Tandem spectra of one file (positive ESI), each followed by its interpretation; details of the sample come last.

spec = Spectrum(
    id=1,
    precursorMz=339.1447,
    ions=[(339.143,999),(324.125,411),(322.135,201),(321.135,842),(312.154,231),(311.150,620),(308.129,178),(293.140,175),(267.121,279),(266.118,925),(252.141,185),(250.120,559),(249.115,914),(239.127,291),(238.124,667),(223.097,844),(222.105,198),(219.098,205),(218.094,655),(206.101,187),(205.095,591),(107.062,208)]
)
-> Neutral losses: H2O to 321.135, CO to 311.150, CH2O2 to 293.140. Tentative formulas, best first: C18H19N4O3+, score 0.60. If right, neutral C18H18N4O3, [M+H]+. Under C18H19N4O3+: fragments: 321.135 C18H17N4O2+, 311.150 C17H19N4O2+, 293.140 C17H17N4O+, 266.118 C17H16NO2+, 252.141 C17H18NO+, 249.115 C15H13N4+, 238.124 C16H16NO+, 223.097 C13H11N4+, 205.095 C11H13N2O2+, 107.062 C6H7N2+. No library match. It comes off at 2.6 min.

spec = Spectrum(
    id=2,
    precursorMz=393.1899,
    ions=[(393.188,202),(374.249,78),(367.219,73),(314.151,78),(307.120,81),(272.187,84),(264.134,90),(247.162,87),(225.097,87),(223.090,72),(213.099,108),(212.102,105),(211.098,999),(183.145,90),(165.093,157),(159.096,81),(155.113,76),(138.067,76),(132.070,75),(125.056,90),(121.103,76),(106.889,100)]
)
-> Best ion formula, uncertain: C21H29O7+. This scan alone may not settle the call. Estimated probability 0.75. It comes off at 3.5 min.
Peak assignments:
  393.188 precursor
  307.120 C16H19O6+ loss of C5H10O
  225.097 C8H17O7+ loss of C13H12
  213.099 C7H17O7+ loss of C14H12
  211.098 C11H15O4+ loss of C10H14O3

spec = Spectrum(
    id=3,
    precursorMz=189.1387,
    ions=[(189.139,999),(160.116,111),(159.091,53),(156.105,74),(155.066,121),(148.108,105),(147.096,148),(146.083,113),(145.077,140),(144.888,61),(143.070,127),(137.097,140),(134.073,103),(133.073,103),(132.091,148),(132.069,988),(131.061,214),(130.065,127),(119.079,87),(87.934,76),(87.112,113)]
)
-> Ion C12H17N2+, likely [M+H]+ of C12H16N2; structure open. Estimated probability 0.70. It comes off at 3.4 min.
Peak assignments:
  189.139 precursor
  159.091 C10H11N2+ loss of C2H6
  145.077 C9H9N2+ loss of C3H8
  131.061 C8H7N2+ loss of C4H10
  130.065 C9H8N+ loss of C3H9N
Possible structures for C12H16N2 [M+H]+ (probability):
  0.38 2-pentyl-1H-benzimidazole, CCCCCc1nc2ccccc2[nH]1
  0.04 2-(3-methylbutyl)-1H-pyrrolo[2,3-b]pyridine, CC(C)CCc1cc2cccnc2[nH]1
  0.58 none of these

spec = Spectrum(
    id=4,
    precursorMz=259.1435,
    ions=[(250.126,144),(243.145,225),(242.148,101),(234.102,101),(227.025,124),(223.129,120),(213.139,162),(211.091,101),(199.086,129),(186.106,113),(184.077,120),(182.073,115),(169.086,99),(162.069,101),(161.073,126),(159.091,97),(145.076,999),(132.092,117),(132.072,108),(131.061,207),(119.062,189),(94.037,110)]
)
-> Ion C15H19N2O2+, likely [M+H]+ of C15H18N2O2; structure open. Estimated probability 0.79. It comes off at 2.9 min.
Peak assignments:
  213.139 C14H17N2+ loss of CH2O2
  199.086 C12H11N2O+ loss of C3H8O
  184.077 C12H10NO+ loss of C3H9NO
  159.091 C10H11N2+ loss of C5H8O2
  145.076 C9H9N2+ loss of C6H10O2
  131.061 C8H7N2+ loss of C7H12O2

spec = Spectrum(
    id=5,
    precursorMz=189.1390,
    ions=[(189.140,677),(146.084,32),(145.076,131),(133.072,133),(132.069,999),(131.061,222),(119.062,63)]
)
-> [M+H]+ of C12H16N2; a weak lead is 2-pentyl-1H-benzimidazole, CCCCCc1nc2ccccc2[nH]1 or something close to it. Estimated probability 0.50. It comes off at 3.4 min.
Peak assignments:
  189.140 precursor
  145.076 C9H9N2+ loss of C3H8
  131.061 C8H7N2+ loss of C4H10
  119.062 C7H7N2+ loss of C5H10
Possible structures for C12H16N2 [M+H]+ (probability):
  0.30 2-pentyl-1H-benzimidazole, CCCCCc1nc2ccccc2[nH]1
  0.06 2-(3-methylbutyl)-1H-benzimidazole, CC(C)CCc1nc2ccccc2[nH]1
  0.64 none of these

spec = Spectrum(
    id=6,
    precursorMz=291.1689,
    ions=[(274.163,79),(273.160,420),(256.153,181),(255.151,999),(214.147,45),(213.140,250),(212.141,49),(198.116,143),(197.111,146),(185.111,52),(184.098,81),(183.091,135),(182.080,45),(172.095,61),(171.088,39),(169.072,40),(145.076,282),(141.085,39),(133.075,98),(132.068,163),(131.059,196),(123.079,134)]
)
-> Ion C16H23N2O3+, likely [M+H]+ of C16H22N2O3; structure open. Estimated probability 0.86. It comes off at 2.7 min.
Peak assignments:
  273.160 C16H21N2O2+ loss of H2O
  255.151 C16H19N2O+ loss of 2 H2O
  213.140 C14H17N2+ loss of C2H6O3
  184.098 C9H14NO3+ loss of C7H9N
  182.080 C9H12NO3+ loss of C7H11N
  145.076 C9H9N2+ loss of C7H14O3
  133.075 C8H9N2+ loss of C8H14O3
  131.059 C8H7N2+ loss of C8H16O3
  123.079 C8H11O+ loss of C8H12N2O2

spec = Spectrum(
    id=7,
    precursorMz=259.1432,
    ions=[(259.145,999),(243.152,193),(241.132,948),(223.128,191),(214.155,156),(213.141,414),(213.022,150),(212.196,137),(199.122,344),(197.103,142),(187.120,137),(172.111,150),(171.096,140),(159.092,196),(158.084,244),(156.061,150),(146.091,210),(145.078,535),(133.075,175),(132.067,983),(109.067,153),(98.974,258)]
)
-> Ion C15H19N2O2+, likely [M+H]+ of C15H18N2O2; structure open. Estimated probability 0.77. It comes off at 3.0 min.
Peak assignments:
  259.145 precursor
  241.132 C15H17N2O+ loss of H2O
  213.141 C14H17N2+ loss of CH2O2
  199.122 C13H15N2+ loss of C2H4O2
  172.111 C12H14N+ loss of C3H5NO2
  159.092 C10H11N2+ loss of C5H8O2
  145.078 C9H9N2+ loss of C6H10O2
  133.075 C8H9N2+ loss of C7H10O2

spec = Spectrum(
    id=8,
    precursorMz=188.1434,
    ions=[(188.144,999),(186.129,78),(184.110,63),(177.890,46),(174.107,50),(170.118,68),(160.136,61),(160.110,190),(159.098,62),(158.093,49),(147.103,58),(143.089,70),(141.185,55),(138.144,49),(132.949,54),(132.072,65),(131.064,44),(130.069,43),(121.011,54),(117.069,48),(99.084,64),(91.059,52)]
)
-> Ion formula C13H18N+; adduct and structure open. This scan alone may not settle the call. It comes off at 3.3 min.

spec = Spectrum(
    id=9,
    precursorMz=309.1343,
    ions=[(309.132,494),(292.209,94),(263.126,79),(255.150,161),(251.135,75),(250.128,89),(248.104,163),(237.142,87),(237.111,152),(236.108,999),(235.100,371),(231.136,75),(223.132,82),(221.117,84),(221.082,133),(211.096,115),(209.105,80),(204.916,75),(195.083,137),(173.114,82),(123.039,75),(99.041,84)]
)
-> Best ion formula, uncertain: C17H17N4O2+. Estimated probability 0.57. It comes off at 3.3 min.
Peak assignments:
  309.132 precursor
  263.126 C16H15N4+ loss of CH2O2
  236.108 C16H14NO+ loss of CH3N3O
  235.100 C14H11N4+ loss of C3H6O2
  221.082 C13H9N4+ loss of C4H8O2
  211.096 C12H11N4+ loss of C5H6O2
  209.105 C9H13N4O2+ loss of C8H4
Possible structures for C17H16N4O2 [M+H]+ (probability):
  0.15 CCN(CC(=O)O)c1cc(C)c(C#N)c2nc3ccccc3n12 (in silico)
  0.85 none of these

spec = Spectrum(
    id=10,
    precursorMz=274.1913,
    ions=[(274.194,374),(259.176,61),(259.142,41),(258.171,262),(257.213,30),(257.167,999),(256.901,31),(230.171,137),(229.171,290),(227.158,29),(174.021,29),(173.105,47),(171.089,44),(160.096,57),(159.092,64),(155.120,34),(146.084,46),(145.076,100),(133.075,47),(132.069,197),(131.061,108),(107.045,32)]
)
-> Best ion formula, uncertain: C16H24N3O+. Estimated probability 0.58. It comes off at 3.3 min.
Peak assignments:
  274.194 precursor
  257.167 C16H21N2O+ loss of NH3
  229.171 C15H21N2+ loss of CH3NO
  173.105 C11H13N2+ loss of C5H11NO
  159.092 C10H11N2+ loss of C6H13NO
  145.076 C9H9N2+ loss of C7H15NO
  131.061 C8H7N2+ loss of C8H17NO
Possible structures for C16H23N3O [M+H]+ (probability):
  0.16 NC(=O)CCCCCCCCc1nc2ccccc2[nH]1 (in silico)
  0.84 none of these

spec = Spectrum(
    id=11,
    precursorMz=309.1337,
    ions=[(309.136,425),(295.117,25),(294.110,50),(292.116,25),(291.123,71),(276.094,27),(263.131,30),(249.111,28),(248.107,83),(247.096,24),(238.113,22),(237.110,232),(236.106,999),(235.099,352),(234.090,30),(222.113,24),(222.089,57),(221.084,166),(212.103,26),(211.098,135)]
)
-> Reads as metal adduct ion. Estimated probability 0.65. It comes off at 3.3 min.

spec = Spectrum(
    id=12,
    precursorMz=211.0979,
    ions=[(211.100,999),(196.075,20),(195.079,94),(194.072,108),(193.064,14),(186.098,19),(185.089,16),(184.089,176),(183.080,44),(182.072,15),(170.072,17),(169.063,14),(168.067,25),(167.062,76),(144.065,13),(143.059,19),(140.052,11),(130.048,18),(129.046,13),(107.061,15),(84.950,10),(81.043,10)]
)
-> [M+H]+ of C12H10N4; a weak lead is 2,3-Phenazinediamine, Nc1cc2nc3ccccc3nc2cc1N or something close to it. Estimated probability 0.55. It comes off at 3.0 min.
Peak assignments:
  211.100 precursor
  194.072 C12H8N3+ loss of NH3
  184.089 C11H10N3+ loss of HCN
  182.072 C11H8N3+ loss of CH3N
  170.072 C10H8N3+ loss of C2H3N
  167.062 C11H7N2+ loss of CH4N2
  143.059 C9H7N2+ loss of C3H4N2
  129.046 C8H5N2+ loss of C4H6N2
  107.061 C6H7N2+ loss of C6H4N2
Possible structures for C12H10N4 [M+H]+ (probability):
  0.46 2,3-Phenazinediamine, Nc1cc2nc3ccccc3nc2cc1N
  0.05 phenazine-2,8-diamine, Nc1ccc2nc3ccc(N)cc3nc2c1
  0.05 phenazine-2,7-diamine, Nc1ccc2nc3cc(N)ccc3nc2c1
  0.03 phenazine-1,3-diamine, Nc1cc(N)c2nc3ccccc3nc2c1
  0.41 none of these

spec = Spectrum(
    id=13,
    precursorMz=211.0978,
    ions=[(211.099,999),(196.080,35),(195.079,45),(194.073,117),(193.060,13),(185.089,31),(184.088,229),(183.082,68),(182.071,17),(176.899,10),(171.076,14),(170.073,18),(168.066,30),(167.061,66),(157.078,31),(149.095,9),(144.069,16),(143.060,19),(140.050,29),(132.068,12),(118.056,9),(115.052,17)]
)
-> [M+H]+ of C12H10N4; a weak lead is 2,3-Phenazinediamine, Nc1cc2nc3ccccc3nc2cc1N or something close to it. Estimated probability 0.56. It comes off at 3.1 min.
Peak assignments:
  211.099 precursor
  194.073 C12H8N3+ loss of NH3
  184.088 C11H10N3+ loss of HCN
  182.071 C11H8N3+ loss of CH3N
  170.073 C10H8N3+ loss of C2H3N
  167.061 C11H7N2+ loss of CH4N2
  157.078 C10H9N2+ loss of C2H2N2
  143.060 C9H7N2+ loss of C3H4N2
  140.050 C10H6N+ loss of C2H5N3
Possible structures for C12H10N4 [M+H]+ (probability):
  0.47 2,3-Phenazinediamine, Nc1cc2nc3ccccc3nc2cc1N
  0.05 phenazine-2,8-diamine, Nc1ccc2nc3ccc(N)cc3nc2c1
  0.05 phenazine-2,7-diamine, Nc1ccc2nc3cc(N)ccc3nc2c1
  0.03 phenazine-1,3-diamine, Nc1cc(N)c2nc3ccccc3nc2c1
  0.40 none of these

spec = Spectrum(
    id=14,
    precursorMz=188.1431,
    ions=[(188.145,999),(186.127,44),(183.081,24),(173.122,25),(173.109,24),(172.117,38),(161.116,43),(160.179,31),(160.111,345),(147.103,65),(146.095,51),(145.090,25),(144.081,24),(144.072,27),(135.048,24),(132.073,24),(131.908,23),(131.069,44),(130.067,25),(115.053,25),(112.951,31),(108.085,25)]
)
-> Ion C13H18N+, likely [M+H]+ of C13H17N; structure open. Estimated probability 0.82. It comes off at 3.3 min.
Peak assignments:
  188.145 precursor
  160.111 C11H14N+ loss of C2H4
  146.095 C10H12N+ loss of C3H6
  144.081 C10H10N+ loss of C3H8
  130.067 C9H8N+ loss of C4H10
  115.053 C9H7+ loss of C4H11N
Possible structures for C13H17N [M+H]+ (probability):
  0.20 1,2,3,4,5,6,7,8-octahydroacridine, c1c2c(nc3c1CCCC3)CCCC2
  0.05 7-methyl-1-azatricyclo[7.3.1.05,13]trideca-5,7,9(13)-triene, Cc1cc2c3c(c1)CCCN3CCC2
  0.04 1,2,3,4,7,8,9,10-octahydrophenanthridine, c1nc2c(c3c1CCCC3)CCCC2
  0.71 none of these

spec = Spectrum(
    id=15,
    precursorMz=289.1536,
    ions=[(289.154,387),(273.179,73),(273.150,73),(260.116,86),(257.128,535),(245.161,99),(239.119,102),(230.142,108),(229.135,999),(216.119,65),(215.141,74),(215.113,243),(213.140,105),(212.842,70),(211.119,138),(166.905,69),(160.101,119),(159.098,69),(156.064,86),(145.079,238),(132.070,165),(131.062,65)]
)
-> Best ion formula, uncertain: C16H21N2O3+. Estimated probability 0.57. It comes off at 3.2 min.
Peak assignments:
  289.154 precursor
  257.128 C15H17N2O2+ loss of CH4O
  239.119 C15H15N2O+ loss of CH6O2
  229.135 C14H17N2O+ loss of C2H4O2
  213.140 C14H17N2+ loss of C2H4O3
  156.064 C7H10NO3+ loss of C9H11N
  131.062 C8H7N2+ loss of C8H14O3

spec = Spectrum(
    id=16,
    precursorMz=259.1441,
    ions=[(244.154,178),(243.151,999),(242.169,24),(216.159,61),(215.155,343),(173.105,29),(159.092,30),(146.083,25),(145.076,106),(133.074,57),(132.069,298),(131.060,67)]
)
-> Best ion formula, uncertain: C15H19N2O2+. This scan alone may not settle the call. It comes off at 3.0 min.

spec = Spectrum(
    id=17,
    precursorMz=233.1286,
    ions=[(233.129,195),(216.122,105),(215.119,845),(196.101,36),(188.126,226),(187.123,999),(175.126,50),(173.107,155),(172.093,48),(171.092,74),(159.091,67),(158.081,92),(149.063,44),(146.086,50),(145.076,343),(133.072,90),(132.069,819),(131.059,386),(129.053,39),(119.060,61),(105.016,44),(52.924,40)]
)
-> [M+H]+ of C13H16N2O2; a weak lead is Pirmagrel, O=C(O)CCCCCc1cccc2cncn12 or something close to it. Estimated probability 0.61. It comes off at 2.8 min.
Peak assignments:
  233.129 precursor
  215.119 C13H15N2O+ loss of H2O
  187.123 C12H15N2+ loss of CH2O2
  173.107 C11H13N2+ loss of C2H4O2
  171.092 C11H11N2+ loss of C2H6O2
  159.091 C10H11N2+ loss of C3H6O2
  145.076 C9H9N2+ loss of C4H8O2
  131.059 C8H7N2+ loss of C5H10O2
  119.060 C7H7N2+ loss of C6H10O2
Possible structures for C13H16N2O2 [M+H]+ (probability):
  0.49 Pirmagrel, O=C(O)CCCCCc1cccc2cncn12
  0.51 none of these

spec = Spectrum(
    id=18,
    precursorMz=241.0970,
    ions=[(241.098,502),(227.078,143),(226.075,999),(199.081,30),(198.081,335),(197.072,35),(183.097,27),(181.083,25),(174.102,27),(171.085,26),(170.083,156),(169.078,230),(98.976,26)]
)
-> Ion C14H13N2O2+, likely [M+H]+ of C14H12N2O2; structure open. This scan alone may not settle the call. Estimated probability 0.77. It comes off at 3.3 min.

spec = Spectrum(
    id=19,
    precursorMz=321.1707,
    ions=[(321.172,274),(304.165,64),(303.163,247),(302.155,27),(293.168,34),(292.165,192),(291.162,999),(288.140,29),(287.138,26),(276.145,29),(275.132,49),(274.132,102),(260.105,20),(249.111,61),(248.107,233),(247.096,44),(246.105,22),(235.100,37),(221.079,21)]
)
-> Reads as metal adduct ion. Estimated probability 0.63. It comes off at 3.5 min.

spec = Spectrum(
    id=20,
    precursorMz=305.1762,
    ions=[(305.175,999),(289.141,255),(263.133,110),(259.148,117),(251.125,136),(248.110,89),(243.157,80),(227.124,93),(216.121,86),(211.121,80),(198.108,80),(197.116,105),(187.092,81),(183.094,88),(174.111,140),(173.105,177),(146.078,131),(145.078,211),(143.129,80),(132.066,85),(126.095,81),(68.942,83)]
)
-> Neutral losses: C3H6 to 263.133. No formula scored well. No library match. It comes off at 2.8 min.

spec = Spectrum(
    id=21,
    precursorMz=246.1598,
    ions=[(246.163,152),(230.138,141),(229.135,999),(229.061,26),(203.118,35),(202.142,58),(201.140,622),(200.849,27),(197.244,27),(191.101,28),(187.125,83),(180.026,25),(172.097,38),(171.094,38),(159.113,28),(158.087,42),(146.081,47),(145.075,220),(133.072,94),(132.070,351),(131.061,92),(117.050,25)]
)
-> Best ion formula, uncertain: C14H20N3O+. Estimated probability 0.69. It comes off at 2.7 min.
Peak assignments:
  246.163 precursor
  229.135 C14H17N2O+ loss of NH3
  201.140 C13H17N2+ loss of CH3NO
  187.125 C12H15N2+ loss of C2H5NO
  145.075 C9H9N2+ loss of C5H11NO
  131.061 C8H7N2+ loss of C6H13NO

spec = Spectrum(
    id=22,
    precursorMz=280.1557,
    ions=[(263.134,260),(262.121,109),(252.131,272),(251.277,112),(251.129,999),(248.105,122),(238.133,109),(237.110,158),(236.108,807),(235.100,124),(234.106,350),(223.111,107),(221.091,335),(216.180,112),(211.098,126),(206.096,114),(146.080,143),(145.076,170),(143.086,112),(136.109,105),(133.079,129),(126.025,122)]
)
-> Neutral losses: C2H7N to 235.100. By mass alone: 146.080 C6H12NO3+. Tentative formulas, best first: C15H23ClN3+, score 0.19. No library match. It comes off at 2.6 min.

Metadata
Acquired on: impact
Preparation in this study: Sea surface water extracted on C18 or carbon solid phase; aerosol collected as sea spray; injections of 5-20 uL; reversed-phase LC on Bruker maXis Impact QTOF.
Material: sea surface water
Extract: carbon solid-phase filter
Method: injection 20 uL
Title: CAICE CARB C18 Aerosol Headspace Samples Maxis Impact LCMS Runs
Keywords: CAICE
